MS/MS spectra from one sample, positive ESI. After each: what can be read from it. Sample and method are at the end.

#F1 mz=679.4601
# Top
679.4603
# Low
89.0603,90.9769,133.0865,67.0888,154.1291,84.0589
The ion is C33H68NaO12+. This ion alone may not settle the call. It comes off at 1925 s.

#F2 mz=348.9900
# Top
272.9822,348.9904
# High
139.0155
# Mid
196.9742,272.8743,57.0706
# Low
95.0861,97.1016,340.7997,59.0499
Likely Tris(1-chloro-2-propyl)phosphate, CC(CCl)OP(=O)(OC(C)CCl)OC(C)CCl or a close isomer (C9H18Cl3O4P, [M+Na]+). (p = 0.78). It comes off at 1926 s.
Candidates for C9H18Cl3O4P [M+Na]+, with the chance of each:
46% Tris(1-chloro-2-propyl)phosphate, CC(CCl)OP(=O)(OC(C)CCl)OC(C)CCl
9% Tris(3-chloropropyl) phosphate, O=P(OCCCCl)(OCCCCl)OCCCCl
6% Tris(2-chloropropyl) phosphate, CC(Cl)COP(=O)(OCC(C)Cl)OCC(C)Cl
5% bis(1-chloropropan-2-yl) 2-chloropropyl phosphate, CC(Cl)COP(=O)(OC(C)CCl)OC(C)CCl
34% not listed
Fragment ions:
348.9904 = C9H18Cl3NaO4P+ (precursor)
97.1016 = C7H13+
95.0861 = C7H11+
59.0499 = C3H7O+
57.0706 = C4H9+

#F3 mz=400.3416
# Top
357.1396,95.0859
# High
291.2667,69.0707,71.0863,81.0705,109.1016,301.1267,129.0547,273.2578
The ion is C23H46NO4+. (p = 0.99). It comes off at 1926 s.
Fragment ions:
273.2578 = C20H33+ loss of C3H13NO4
129.0547 = C6H9O3+
109.1016 = C8H13+
95.0859 = C7H11+
81.0705 = C6H9+
71.0863 = C5H11+
69.0707 = C5H9+

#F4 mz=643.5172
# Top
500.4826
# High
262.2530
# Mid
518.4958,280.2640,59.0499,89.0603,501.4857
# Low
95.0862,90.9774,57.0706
Tentatively CCCCCCCCCC=CCCC=CC(O)C(COP(=O)(O)CCN)NC(=O)CCCCCCCCCCCCCCC or a related isomer (C36H71N2O5P, [M+H]+). (p = 0.52). It comes off at 1927 s.
Candidates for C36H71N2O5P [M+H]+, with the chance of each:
37% CCCCCCCCCC=CCCC=CC(O)C(COP(=O)(O)CCN)NC(=O)CCCCCCCCCCCCCCC
63% not listed
Fragment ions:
518.4958 = C34H64NO2+ loss of C2H8NO3P
500.4826 = C34H62NO+ loss of C2H10NO4P
280.2640 = C18H34NO+
262.2530 = C18H32N+
95.0862 = C7H11+
59.0499 = C3H7O+

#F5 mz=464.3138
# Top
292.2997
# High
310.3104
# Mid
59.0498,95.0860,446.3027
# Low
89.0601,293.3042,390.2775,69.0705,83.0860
The ion is C23H47NO6P+. It comes off at 1927 s.

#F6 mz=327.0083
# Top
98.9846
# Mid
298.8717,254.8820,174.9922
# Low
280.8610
Ion formula probably C9H19Cl3O4P+. It comes off at 1928 s.

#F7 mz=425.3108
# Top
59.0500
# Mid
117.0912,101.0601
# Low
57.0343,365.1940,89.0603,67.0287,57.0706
[M+H]+ of C21H44O8, probably PPG (7), CC(O)COC(C)COC(C)COC(C)COC(C)COC(C)COC(C)CO. (p = 0.71). It comes off at 1928 s.
Candidates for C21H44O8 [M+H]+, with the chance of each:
71% PPG (7), CC(O)COC(C)COC(C)COC(C)COC(C)COC(C)COC(C)CO
29% not listed
Fragment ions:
117.0912 = C6H13O2+
101.0601 = C5H9O2+
59.0500 = C3H7O+
57.0343 = C3H5O+

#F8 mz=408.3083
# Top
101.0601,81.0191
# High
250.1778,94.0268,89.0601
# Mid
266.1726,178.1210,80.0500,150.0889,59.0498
Small ions: 101.0601 C5H9O2+, 89.0601 C4H9O2+, 80.0500 C5H6N+, 59.0498 C3H7O+. It comes off at 1929 s.

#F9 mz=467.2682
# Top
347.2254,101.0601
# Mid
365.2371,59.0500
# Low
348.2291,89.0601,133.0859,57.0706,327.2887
Small ions: 133.0859 C6H13O3+, 101.0601 C5H9O2+, 89.0601 C4H9O2+, 57.0706 C4H9+. Tentative formulas, best first: C23H39N4O4S+, score 0.16. It comes off at 1931 s.

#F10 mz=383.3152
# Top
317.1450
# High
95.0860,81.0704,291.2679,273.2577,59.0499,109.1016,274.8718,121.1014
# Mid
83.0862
The ion is C23H43O4+. (p = 0.99). It comes off at 1932 s.
Fragment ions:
273.2577 = C20H33+ loss of C3H10O4
121.1014 = C9H13+
109.1016 = C8H13+
95.0860 = C7H11+
83.0862 = C6H11+
81.0704 = C6H9+
59.0499 = C3H7O+

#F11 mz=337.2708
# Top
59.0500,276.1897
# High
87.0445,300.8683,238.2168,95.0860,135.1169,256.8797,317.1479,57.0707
Small ions: 135.1169 C10H15+, 95.0860 C7H11+, 87.0445 C4H7O2+. It comes off at 1933 s.

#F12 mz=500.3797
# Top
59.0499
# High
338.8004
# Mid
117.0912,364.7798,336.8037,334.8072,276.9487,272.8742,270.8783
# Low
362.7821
[M+NH4]+ of C24H50O9: PPG (8), CC(O)COC(C)COC(C)COC(C)COC(C)COC(C)COC(C)COC(C)CO, or an isomer much like it. Some main peaks are unassigned, so the spectrum may be mixed. It comes off at 1936 s.

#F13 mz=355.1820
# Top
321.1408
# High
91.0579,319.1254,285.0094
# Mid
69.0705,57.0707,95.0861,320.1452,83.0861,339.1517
Neutral losses: H2O + NH3 to 320.1452. Small ions: 95.0861 C7H11+, 83.0861 C6H11+, 69.0705 C5H9+. It comes off at 1937 s.

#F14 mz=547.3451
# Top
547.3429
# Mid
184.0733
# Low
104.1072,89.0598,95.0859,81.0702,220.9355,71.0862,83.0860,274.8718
Small ions: 104.1072 C5H14NO+, 95.0859 C7H11+, 89.0598 C4H9O2+, 83.0860 C6H11+, 81.0702 C6H9+, 71.0862 C5H11+. It comes off at 1939 s.

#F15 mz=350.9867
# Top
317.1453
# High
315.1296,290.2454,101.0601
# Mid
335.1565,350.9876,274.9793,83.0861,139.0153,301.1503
Small ions: 101.0601 C5H9O2+, 83.0861 C6H11+. It comes off at 1940 s.

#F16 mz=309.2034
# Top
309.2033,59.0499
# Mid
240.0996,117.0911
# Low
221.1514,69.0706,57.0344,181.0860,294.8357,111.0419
C16H30NaO4+; most likely C16H30O4 as [M+Na]+. No structure assigned. (p = 0.80). It comes off at 1941 s.
Candidates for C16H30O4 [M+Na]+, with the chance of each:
15% 3-butanoyloxydodecanoic acid, CCCCCCCCCC(CC(=O)O)OC(=O)CCC
3% CCCCCCCCCCC(OC(=O)CCC)C(=O)O (in silico)
82% not listed
Fragment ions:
309.2033 = C16H30NaO4+ (precursor)
221.1514 = C12H22NaO2+ loss of C4H8O2
117.0911 = C6H13O2+ loss of C10H17NaO2
111.0419 = C4H8NaO2+ loss of C12H22O2
69.0706 = C5H9+
59.0499 = C3H7O+
57.0344 = C3H5O+

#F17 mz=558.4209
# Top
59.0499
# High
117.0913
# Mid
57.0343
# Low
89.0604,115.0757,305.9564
Tentatively PPG (9), CC(O)COC(C)COC(C)COC(C)COC(C)COC(C)COC(C)COC(C)COC(C)CO (C27H56O10, [M+NH4]+). Likely class: Organooxygen compounds. (p = 0.58). It comes off at 1943 s.
Candidates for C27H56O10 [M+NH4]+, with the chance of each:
58% PPG (9), CC(O)COC(C)COC(C)COC(C)COC(C)COC(C)COC(C)COC(C)COC(C)CO
42% not listed
Fragment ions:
117.0913 = C6H13O2+
89.0604 = C4H9O2+
59.0499 = C3H7O+
57.0343 = C3H5O+

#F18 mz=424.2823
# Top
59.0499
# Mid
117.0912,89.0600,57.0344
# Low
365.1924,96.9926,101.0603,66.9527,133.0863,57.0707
Small ions: 133.0863 C6H13O3+, 117.0912 C6H13O2+, 101.0603 C5H9O2+, 89.0600 C4H9O2+. It comes off at 1944 s.

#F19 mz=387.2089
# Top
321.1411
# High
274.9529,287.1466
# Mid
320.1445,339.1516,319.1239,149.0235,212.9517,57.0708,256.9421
No confident match or formula. It comes off at 1944 s.

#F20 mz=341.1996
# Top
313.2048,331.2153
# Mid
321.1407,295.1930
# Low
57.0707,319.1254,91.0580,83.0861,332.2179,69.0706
Neutral losses: CO to 313.2048. Small ions: 83.0861 C6H11+, 69.0706 C5H9+. It comes off at 1945 s.

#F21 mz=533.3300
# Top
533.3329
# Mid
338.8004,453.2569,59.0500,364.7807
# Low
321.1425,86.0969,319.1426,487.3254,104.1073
Ion formula probably C23H45N6O8+. The call may need more than this one scan. It comes off at 1946 s.

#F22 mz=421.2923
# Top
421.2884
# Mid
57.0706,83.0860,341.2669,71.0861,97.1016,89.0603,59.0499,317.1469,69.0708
Small ions: 97.1016 C7H13+, 89.0603 C4H9O2+, 83.0860 C6H11+, 71.0861 C5H11+, 57.0706 C4H9+. It comes off at 1949 s.

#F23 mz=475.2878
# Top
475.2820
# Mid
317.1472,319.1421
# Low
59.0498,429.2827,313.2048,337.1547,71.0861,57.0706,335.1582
Neutral losses: CH2O2 to 429.2827. Small ions: 71.0861 C5H11+, 59.0498 C3H7O+, 57.0706 C4H9+. It comes off at 1949 s.

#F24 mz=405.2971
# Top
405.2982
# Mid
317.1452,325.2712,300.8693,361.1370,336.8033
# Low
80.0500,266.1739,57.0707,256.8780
Ion formula probably C23H42NaO4+. This ion alone may not settle the call. It comes off at 1953 s.

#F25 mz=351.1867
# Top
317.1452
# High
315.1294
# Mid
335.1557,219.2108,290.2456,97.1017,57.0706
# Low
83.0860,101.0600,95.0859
Small ions: 101.0600 C5H9O2+, 97.1017 C7H13+, 95.0859 C7H11+, 83.0860 C6H11+. It comes off at 1953 s.

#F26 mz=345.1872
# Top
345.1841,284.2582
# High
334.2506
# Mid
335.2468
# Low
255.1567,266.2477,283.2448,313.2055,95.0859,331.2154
Small ions: 95.0859 C7H11+. It comes off at 1954 s.

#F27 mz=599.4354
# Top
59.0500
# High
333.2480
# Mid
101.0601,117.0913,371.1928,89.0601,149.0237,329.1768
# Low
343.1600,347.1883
Tentatively CC(O)COC(C)COC(C)COC(C)COC(C)COCC(C)OCC(C)OCC(C)OCC(C)OCC(C)O or a related isomer (C30H62O11, [M+H]+). (p = 0.51). It comes off at 1955 s.
Candidates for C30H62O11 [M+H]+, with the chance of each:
30% PPG (10), CC(O)COC(C)COC(C)COC(C)COC(C)COC(C)COC(C)COC(C)COC(C)COC(C)CO
4% CC(O)COC(C)COC(C)COC(C)COC(C)COCC(C)OCC(C)OCC(C)OCC(C)OCC(C)O
66% not listed
Fragment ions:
371.1928 = C15H31O10+
343.1600 = C13H27O10+
149.0237 = C8H5O3+
117.0913 = C6H13O2+
101.0601 = C5H9O2+
89.0601 = C4H9O2+
59.0500 = C3H7O+

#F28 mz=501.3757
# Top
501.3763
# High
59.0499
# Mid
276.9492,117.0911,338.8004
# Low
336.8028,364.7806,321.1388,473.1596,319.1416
Small ions: 117.0911 C6H13O2+. It comes off at 1955 s.

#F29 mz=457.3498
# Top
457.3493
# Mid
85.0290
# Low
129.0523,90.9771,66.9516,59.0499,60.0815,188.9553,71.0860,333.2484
Small ions: 85.0290 C4H5O2+, 71.0860 C5H11+, 60.0815 C3H10N+, 59.0499 C3H7O+. It comes off at 1956 s.

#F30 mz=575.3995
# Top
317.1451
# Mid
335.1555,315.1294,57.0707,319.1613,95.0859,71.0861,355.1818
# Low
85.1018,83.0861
Small ions: 95.0859 C7H11+, 85.1018 C6H13+, 83.0861 C6H11+, 71.0861 C5H11+. It comes off at 1956 s.

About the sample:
Organism or sample type: Vulcanidas insolatus
Acquired on: Q Exactive
Preparation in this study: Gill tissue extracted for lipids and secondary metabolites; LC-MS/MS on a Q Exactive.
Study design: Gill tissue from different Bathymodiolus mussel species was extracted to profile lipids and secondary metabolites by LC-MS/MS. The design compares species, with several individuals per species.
This injection: material: gill tissue
Study: Bathymodiolus comp
MassIVE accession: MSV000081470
